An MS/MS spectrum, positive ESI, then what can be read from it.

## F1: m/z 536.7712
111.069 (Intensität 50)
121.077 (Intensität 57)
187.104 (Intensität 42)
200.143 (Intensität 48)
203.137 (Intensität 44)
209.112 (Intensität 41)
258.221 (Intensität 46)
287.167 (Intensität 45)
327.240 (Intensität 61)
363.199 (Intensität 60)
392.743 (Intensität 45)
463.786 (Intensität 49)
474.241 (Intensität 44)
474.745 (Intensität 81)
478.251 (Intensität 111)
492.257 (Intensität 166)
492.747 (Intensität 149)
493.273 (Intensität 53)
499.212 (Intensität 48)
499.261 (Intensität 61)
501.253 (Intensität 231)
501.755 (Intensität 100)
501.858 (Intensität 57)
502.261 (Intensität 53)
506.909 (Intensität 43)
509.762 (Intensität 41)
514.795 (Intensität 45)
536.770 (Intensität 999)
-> Neutral losses: HCN to 509.762. No confident formula. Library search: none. tR 3.9 min.

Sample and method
Species: Homo sapiens
MS platform: maXis
Preparation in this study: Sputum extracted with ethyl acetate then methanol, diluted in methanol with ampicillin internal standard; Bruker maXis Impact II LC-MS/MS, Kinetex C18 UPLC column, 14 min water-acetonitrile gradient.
Sample: extract: ethyl acetate and methanol; clinical group: cystic fibrosis; method: Bruker maXis Impact II, C18 reversed-phase LC-MS/MS; material: sputum
Title: Longitudinal CF Sputum Samples
Tags: Cystic Fibrosis
MassIVE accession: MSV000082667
